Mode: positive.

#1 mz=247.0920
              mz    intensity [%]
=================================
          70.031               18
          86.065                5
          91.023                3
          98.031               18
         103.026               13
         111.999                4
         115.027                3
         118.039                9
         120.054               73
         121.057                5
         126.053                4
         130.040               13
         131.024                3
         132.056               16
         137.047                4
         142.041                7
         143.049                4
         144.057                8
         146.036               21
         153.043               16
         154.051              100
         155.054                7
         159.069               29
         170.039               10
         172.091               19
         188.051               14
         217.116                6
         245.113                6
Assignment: Low-mass fragments fit 154.051 C7H8NO3+, 130.040 C7H4N3+. No confident formula. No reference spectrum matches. Eluted at 2.8 min.

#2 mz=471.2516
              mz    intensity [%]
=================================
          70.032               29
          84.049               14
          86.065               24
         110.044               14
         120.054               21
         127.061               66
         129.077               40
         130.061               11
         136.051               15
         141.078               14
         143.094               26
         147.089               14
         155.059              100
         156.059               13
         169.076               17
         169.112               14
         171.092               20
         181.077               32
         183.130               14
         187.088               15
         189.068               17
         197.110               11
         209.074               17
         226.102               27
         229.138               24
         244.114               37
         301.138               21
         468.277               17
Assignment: Low-mass fragments fit 171.092 C11H11N2+. No confident formula. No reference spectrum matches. Eluted at 1.3 min.

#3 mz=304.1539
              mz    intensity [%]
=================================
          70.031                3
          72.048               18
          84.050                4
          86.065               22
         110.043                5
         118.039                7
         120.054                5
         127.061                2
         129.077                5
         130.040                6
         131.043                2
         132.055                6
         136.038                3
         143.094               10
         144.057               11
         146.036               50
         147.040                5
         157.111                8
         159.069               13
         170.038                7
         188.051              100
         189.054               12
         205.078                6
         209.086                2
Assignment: Low-mass fragments fit 132.055 C7H6N3+, 130.040 C7H4N3+. No confident formula. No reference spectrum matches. Eluted at 1.5 min.

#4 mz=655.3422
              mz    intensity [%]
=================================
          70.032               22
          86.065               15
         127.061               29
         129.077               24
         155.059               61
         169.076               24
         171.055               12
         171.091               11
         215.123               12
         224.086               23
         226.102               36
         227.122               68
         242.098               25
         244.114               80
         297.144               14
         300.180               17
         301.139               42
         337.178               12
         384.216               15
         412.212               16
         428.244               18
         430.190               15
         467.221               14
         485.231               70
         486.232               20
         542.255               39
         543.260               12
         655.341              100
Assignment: Low-mass fragments fit 171.091 C11H11N2+. No confident formula. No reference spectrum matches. Eluted at 2.0 min.

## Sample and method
Sample origin: Paenibacillus
Instrument: impact HD
Preparation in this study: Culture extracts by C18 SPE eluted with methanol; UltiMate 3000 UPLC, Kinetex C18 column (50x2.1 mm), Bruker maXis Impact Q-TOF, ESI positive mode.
This injection: medium: Nutrient Broth; treatment: coffee extract; time: 48 h; material: bacterial culture extract
Data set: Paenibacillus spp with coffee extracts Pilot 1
Tags: Paenibacillus, Coffee
